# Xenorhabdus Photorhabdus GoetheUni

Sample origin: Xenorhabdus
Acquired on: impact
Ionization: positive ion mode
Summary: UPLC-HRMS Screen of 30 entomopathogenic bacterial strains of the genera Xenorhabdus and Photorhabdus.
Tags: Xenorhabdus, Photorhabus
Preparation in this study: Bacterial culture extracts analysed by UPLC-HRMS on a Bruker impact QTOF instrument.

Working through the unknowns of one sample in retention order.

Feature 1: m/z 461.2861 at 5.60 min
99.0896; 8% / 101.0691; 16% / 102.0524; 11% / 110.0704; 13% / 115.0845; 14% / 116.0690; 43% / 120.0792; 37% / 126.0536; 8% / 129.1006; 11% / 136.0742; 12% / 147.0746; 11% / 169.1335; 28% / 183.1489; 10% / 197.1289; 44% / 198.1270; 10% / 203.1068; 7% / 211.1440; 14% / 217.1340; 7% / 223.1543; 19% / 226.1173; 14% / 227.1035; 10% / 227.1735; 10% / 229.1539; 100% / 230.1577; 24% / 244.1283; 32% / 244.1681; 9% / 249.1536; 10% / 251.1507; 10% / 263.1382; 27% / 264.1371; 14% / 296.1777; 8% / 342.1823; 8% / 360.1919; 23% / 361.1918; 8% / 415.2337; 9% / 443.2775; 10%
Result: Formula candidates: C23H37N6O4+, score 0.16. Fragments with one fitting formula: 169.1335 C9H17N2O+, 116.0690 C5H10NO2+, 115.0845 C5H11N2O+, 102.0524 C4H8NO2+, 101.0691 C4H9N2O+, 99.0896 C5H11N2+.

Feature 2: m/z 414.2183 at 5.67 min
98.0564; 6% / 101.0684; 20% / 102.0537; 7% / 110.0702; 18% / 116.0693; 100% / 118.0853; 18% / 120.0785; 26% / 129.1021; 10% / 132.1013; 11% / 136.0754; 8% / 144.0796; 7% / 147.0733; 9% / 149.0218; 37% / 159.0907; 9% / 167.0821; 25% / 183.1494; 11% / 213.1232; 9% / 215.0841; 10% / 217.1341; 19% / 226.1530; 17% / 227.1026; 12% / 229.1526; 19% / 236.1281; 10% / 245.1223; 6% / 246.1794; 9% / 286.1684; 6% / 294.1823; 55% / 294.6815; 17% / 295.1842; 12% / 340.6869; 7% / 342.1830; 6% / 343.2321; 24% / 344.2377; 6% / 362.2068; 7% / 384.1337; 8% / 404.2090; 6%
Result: Formula candidates: C23H32N3O2S+, score 0.21. Fragments with one fitting formula: 147.0733 C5H11N2O3+, 118.0853 C5H12NO2+, 116.0693 C5H10NO2+, 102.0537 C4H8NO2+, 101.0684 C4H9N2O+.

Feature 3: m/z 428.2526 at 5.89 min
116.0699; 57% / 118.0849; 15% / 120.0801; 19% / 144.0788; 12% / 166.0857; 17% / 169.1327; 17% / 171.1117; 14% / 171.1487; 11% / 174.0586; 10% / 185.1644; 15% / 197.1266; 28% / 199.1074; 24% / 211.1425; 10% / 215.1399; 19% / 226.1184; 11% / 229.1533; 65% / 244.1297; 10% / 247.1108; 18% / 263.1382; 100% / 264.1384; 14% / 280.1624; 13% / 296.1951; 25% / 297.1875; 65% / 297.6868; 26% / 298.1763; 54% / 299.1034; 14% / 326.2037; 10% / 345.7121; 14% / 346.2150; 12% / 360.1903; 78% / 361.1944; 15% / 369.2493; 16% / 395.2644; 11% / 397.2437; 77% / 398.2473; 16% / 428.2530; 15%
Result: Formula candidates: C24H34N3O4+, score 0.24. Mass differences fit C5H8 to 360.1903. Fragments with one fitting formula: 120.0801 C8H10N+, 118.0849 C5H12NO2+, 116.0699 C5H10NO2+. Possible markers: 120.0801 (phenylalanine immonium).

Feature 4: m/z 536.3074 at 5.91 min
110.0689; 36% (C5H8N3+) / 116.0697; 85% (C5H10NO2+) / 116.0883; 11% / 120.0792; 38% (C8H10N+) / 129.1018; 29% (C6H13N2O+) / 136.0742; 36% (C8H10NO+) / 144.0814; 10% / 147.0752; 17% (C5H11N2O3+) / 155.0797; 18% (C7H11N2O2+) / 169.1329; 22% (C9H17N2O+) / 171.1484; 14% (C9H19N2O+) / 183.1118; 18% (C9H15N2O2+) / 183.1490; 29% (C10H19N2O+) / 184.1521; 16% (C8H18N5+) / 197.1282; 17% (C10H17N2O2+) / 200.1413; 19% (C14H18N+) / 201.1217; 10% (C9H17N2O3+) / 203.1015; 14% (C8H15N2O4+) / 211.1441; 30% / 212.1490; 12% / 213.1234; 21% / 215.1390; 79% / 216.1421; 24% / 217.1336; 32% (C13H17N2O+) / 226.1172; 16% (C10H16N3O3+) / 229.1541; 100% / 230.1100; 17% (C9H16N3O4+) / 244.1277; 35% (C10H18N3O4+) / 245.1175; 24% / 263.1389; 13% / 298.1404; 10% (C18H20NO3+) / 310.2161; 14% / 310.6711; 11% / 326.2066; 34% / 327.2106; 17% / 342.1798; 12%
Result: Ion formula C26H42N5O7+; adduct and structure open. A better scan would help confirm this.

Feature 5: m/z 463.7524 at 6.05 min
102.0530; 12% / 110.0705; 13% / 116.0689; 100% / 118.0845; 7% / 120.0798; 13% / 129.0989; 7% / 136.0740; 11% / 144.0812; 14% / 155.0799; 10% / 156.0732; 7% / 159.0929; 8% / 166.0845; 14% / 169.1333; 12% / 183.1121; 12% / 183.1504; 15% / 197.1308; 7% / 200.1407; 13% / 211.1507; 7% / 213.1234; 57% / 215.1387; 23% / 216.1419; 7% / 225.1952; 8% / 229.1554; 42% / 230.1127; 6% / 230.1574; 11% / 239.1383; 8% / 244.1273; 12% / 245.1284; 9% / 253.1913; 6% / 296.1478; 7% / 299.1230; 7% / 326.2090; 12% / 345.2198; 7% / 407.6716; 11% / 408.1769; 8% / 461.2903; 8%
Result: Fragments with one fitting formula: 118.0845 C5H12NO2+, 116.0689 C5H10NO2+, 102.0530 C4H8NO2+.

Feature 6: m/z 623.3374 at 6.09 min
116.0688; 10% (C5H10NO2+) / 120.0788; 6% (C8H10N+) / 167.0817; 5% (C8H11N2O2+) / 183.1484; 6% (C10H19N2O+) / 211.1426; 3% / 212.1026; 20% / 217.1320; 4% (C13H17N2O+) / 229.1542; 100% / 230.1130; 8% / 230.1577; 9% / 243.1352; 5% / 244.1304; 4% (C15H18NO2+) / 245.1172; 5% / 247.1412; 4% / 281.1496; 16% / 282.1516; 3% / 309.1436; 10% / 326.2076; 4% / 350.1705; 3% / 395.1909; 10% (C18H27N4O6+) / 440.2486; 9% / 606.3146; 10%
Result: Likely formula C29H46N6O9 ([M+H]+, ion C29H47N6O9+).

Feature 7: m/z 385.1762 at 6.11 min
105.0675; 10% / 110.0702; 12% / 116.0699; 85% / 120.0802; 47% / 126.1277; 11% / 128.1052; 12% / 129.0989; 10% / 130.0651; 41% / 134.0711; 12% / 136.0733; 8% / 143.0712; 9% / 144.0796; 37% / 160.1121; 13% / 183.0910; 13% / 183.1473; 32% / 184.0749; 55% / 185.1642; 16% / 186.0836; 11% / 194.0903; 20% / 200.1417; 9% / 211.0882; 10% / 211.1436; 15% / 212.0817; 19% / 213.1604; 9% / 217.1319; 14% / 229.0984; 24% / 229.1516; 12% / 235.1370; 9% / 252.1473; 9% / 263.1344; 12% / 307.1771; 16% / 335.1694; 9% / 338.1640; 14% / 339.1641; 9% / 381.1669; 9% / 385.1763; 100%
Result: Formula candidates: C21H25N2O5+, score 0.19. Fragments with one fitting formula: 126.1277 C8H16N+, 120.0802 C8H10N+, 116.0699 C5H10NO2+. Possible markers: 120.0802 (phenylalanine immonium).

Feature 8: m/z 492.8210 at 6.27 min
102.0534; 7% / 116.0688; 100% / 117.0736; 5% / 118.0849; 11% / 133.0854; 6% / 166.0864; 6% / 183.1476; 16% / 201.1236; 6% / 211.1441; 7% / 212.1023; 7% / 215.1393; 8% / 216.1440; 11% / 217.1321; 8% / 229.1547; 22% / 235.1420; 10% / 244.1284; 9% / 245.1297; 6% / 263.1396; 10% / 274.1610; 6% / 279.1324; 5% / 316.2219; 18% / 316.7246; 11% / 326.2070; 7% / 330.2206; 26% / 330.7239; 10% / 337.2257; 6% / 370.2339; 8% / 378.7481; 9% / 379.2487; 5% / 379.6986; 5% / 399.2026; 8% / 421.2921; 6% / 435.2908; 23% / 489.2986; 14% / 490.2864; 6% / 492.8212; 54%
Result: Fragments with one fitting formula: 118.0849 C5H12NO2+, 116.0688 C5H10NO2+, 102.0534 C4H8NO2+.

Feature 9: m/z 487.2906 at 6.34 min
105.0682; 7% (C8H9+) / 110.0709; 6% (C5H8N3+) / 115.0844; 5% (C5H11N2O+) / 116.0695; 15% (C5H10NO2+) / 120.0792; 7% (C8H10N+) / 132.0796; 24% (C9H10N+) / 133.0819; 4% / 144.0792; 10% (C10H10N+) / 169.1332; 5% (C9H17N2O+) / 183.1461; 4% / 185.1656; 13% / 188.1432; 26% (C13H18N+) / 197.1281; 8% (C10H17N2O2+) / 197.1650; 4% (C11H21N2O+) / 198.1230; 6% (C9H16N3O2+) / 211.1456; 10% (C16H19+) / 213.1583; 4% (C11H21N2O2+) / 215.1384; 100% (C10H19N2O3+) / 216.1399; 7% / 226.1185; 26% / 229.1333; 17% (C14H17N2O+) / 229.1541; 45% / 245.1640; 26% (C15H21N2O+) / 246.1727; 5% / 253.1284; 10% / 257.1303; 5% (C20H17+) / 263.1384; 8% / 273.1589; 43% (C16H21N2O2+) / 274.1615; 5% / 310.2120; 4% / 311.2075; 5% / 339.2021; 15% / 374.2065; 31% / 375.2093; 4% / 409.2839; 5% / 487.2920; 31% (C26H39N4O5+ (precursor))
Result: Likely formula C26H38N4O5 ([M+H]+, ion C26H39N4O5+). A better scan would help confirm this.

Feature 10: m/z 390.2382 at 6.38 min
98.0580; 6% (C5H8NO+) / 105.0681; 13% (C8H9+) / 116.0702; 9% (C5H10NO2+) / 120.0793; 70% (C8H10N+) / 121.0817; 7% / 126.0539; 7% (C6H8NO2+) / 130.0630; 6% (C9H8N+) / 131.0703; 9% (C6H11O3+) / 132.0797; 56% (C9H10N+) / 132.1001; 6% (C6H14NO2+) / 133.0840; 6% / 144.0804; 8% (C10H10N+) / 149.0220; 17% (C8H5O3+) / 155.0791; 6% (C7H11N2O2+) / 167.1167; 6% (C9H15N2O+) / 171.1492; 8% (C9H19N2O+) / 172.1164; 11% / 186.1135; 6% / 188.1433; 100% (C13H18N+) / 189.1465; 25% / 199.1450; 11% (C15H19+) / 200.1472; 10% / 215.1140; 5% (C13H15N2O+) / 217.1348; 9% / 229.1558; 14% (C16H21O+) / 231.1497; 9% / 245.1634; 21% (C15H21N2O+) / 273.1602; 18% (C16H21N2O2+) / 277.1544; 69% / 278.1553; 8% / 279.1679; 5% (C15H23N2O3+) / 299.2173; 5% / 302.1614; 5% (C20H20N3+ loss of CH12O4) / 312.1738; 6% / 316.1768; 8% / 390.2387; 13% (C21H32N3O4+ (precursor))
Result: Tentative composition C21H32N3O4+. A better scan would help confirm this.

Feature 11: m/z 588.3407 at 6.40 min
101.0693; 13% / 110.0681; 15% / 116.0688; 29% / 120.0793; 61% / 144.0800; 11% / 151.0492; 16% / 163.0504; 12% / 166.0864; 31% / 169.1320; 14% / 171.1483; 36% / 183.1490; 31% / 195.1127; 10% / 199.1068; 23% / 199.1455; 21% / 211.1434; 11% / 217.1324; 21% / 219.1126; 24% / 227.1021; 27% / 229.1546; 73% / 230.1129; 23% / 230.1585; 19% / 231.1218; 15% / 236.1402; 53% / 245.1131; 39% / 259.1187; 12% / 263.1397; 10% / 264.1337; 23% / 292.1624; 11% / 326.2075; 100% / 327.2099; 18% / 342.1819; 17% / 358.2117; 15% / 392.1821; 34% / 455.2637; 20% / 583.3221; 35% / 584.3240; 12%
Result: Fragments with one fitting formula: 116.0688 C5H10NO2+, 101.0693 C4H9N2O+.

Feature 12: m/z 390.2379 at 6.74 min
98.0941; 6% (C6H12N+) / 105.0684; 7% (C8H9+) / 115.0529; 4% / 117.0568; 4% / 120.0792; 26% (C8H10N+) / 130.0632; 5% (C9H8N+) / 131.0730; 4% / 132.0796; 53% (C9H10N+) / 133.0834; 7% / 144.0776; 9% (C10H10N+) / 149.0224; 3% / 159.1038; 4% / 188.1429; 100% (C13H18N+) / 189.1465; 11% / 231.1490; 15% (C14H19N2O+) / 245.1645; 22% (C15H21N2O+) / 246.1682; 4% / 273.1591; 10% (C16H21N2O2+) / 277.1546; 57% / 278.1574; 12% / 390.2392; 11% (C21H32N3O4+ (precursor))
Result: Tentative composition C21H32N3O4+.

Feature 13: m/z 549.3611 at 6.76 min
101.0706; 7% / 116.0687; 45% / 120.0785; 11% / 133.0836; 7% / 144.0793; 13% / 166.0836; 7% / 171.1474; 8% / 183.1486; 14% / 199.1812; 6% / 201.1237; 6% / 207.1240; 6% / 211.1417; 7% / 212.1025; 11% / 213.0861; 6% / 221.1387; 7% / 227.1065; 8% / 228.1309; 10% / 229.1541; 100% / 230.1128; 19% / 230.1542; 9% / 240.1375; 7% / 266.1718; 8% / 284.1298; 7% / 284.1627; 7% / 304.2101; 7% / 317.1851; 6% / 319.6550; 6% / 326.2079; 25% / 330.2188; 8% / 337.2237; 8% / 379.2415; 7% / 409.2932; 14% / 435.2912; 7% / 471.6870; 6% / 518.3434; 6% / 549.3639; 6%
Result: Fragments with one fitting formula: 116.0687 C5H10NO2+, 101.0706 C4H9N2O+.

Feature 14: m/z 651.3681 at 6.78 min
116.0681; 14% / 117.0716; 4% / 118.0864; 4% (C5H12NO2+) / 120.0779; 9% (C8H10N+) / 130.0486; 5% (C5H8NO3+) / 133.0833; 7% / 134.0883; 6% / 144.0794; 11% (C10H10N+) / 147.0754; 14% (C5H11N2O3+) / 159.0919; 4% / 177.1162; 5% / 183.1484; 8% (C10H19N2O+) / 211.1428; 7% (C11H19N2O2+) / 212.1016; 6% (C9H14N3O3+) / 213.0880; 7% / 215.1392; 16% / 227.1026; 10% / 229.1539; 29% / 230.1138; 8% / 230.1552; 5% / 232.1464; 4% / 244.1288; 100% / 245.1089; 8% / 245.1306; 11% / 263.1381; 4% / 286.1743; 4% / 299.1435; 4% / 309.1800; 24% / 310.1824; 8% / 326.2051; 8% / 344.1740; 4% / 383.2209; 4% / 397.1841; 4% (C20H29O8+) / 409.2815; 7% / 440.2483; 6% / 649.3745; 4%
Result: Likely formula C31H50N6O9 ([M+H]+, ion C31H51N6O9+).
Possible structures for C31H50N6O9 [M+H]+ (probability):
CCCCCC=CC(=O)NC(CO)C(=O)N1CCCC1C(=O)NC(C(=O)N1CCCC1C(=O)NC(CCC(N)=O)C(=O)O)C(C)C (in silico), p=0.14
something else, p=0.86

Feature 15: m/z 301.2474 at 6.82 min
95.0835; 29% (C7H11+) / 98.0945; 6% (C6H12N+) / 101.0940; 8% (C6H13O+) / 102.1100; 6% / 105.0695; 21% (C8H9+) / 106.0751; 7% / 109.0736; 6% (C6H9N2+) / 110.0645; 7% / 123.1225; 6% / 127.8824; 6% / 129.0649; 6% (C5H9N2O2+) / 129.1001; 81% (C6H13N2O+) / 130.0854; 100% (C6H12NO2+) / 131.0869; 11% / 131.1009; 7% / 140.1421; 43% (C9H18N+) / 142.9529; 7% / 144.0805; 23% (C10H10N+) / 147.0427; 7% / 147.1131; 39% (C6H15N2O2+) / 147.1354; 6% (C8H19O2+) / 154.1581; 9% (C10H20N+) / 159.1189; 7% / 161.1729; 6% / 172.1664; 9% (C10H22NO+) / 177.0956; 6% / 182.0854; 8% / 186.1504; 51% / 187.1529; 10% / 195.0058; 7% / 203.8710; 6% / 238.2161; 9% (C15H28NO+ loss of CH5NO2) / 265.2267; 7% (C16H29N2O+ loss of 2 H2O) / 282.1096; 7% / 284.2215; 7% (C16H30NO3+ loss of NH3) / 301.2453; 21% (C16H33N2O3+ (precursor))
Result: Tentatively Lys-C10:0, CCCCCCCCCC(=O)NC(CCCCN)C(=O)O or a related isomer (C16H32N2O3, [M+H]+). Class: Carboxylic acids and derivatives.
Possible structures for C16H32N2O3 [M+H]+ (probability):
Lys-C10:0, CCCCCCCCCC(=O)NC(CCCCN)C(=O)O, p=0.20
C10:0 N-Acyl Lysine, CCCCCCCCCC(=O)NCCCCC(N)C(=O)O, p=0.05
something else, p=0.75

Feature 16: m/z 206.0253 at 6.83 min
98.0578; 16% / 99.0652; 7% / 100.9400; 8% / 105.0318; 9% (C7H5O+) / 105.0682; 39% / 110.0998; 6% / 117.0321; 7% (C8H5O+ loss of C2H3NOS) / 117.0550; 12% / 120.0426; 14% (C7H6NO+ loss of C3H2OS) / 120.9962; 6% / 121.0751; 7% / 127.9836; 7% / 132.0413; 11% (C8H6NO+ loss of C2H2OS) / 133.0074; 7% / 133.0504; 62% / 134.0563; 20% / 134.9709; 6% / 135.0094; 7% / 137.0703; 7% / 144.0444; 18% (C9H6NO+ loss of CH2OS) / 144.0861; 7% / 145.0504; 13% / 146.0591; 14% (C9H8NO+ loss of COS) / 146.1049; 8% / 149.0301; 11% / 150.0356; 36% (C8H8NS+ loss of C2O2) / 151.0386; 6% / 152.0313; 6% / 154.0635; 6% / 160.0226; 6% / 164.0861; 6% / 167.1154; 8% / 178.0317; 51% (C9H8NOS+ loss of CO) / 178.0766; 14% / 183.1513; 8% / 206.0270; 100% (C10H8NO2S+ (precursor))
Result: Tentative composition C10H8NO2S+. This spectrum alone may not be enough to confirm it.
Possible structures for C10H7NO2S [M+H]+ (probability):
O=Cc1csc(-c2ccccc2O)n1, p=0.11
4-(3-hydroxy-2-pyridinyl)thiophene-2-carbaldehyde, O=Cc1cc(-c2ncccc2O)cs1, p=0.04
5-(3-hydroxy-2-pyridinyl)thiophene-2-carbaldehyde, O=Cc1ccc(-c2ncccc2O)s1, p=0.03
something else, p=0.82
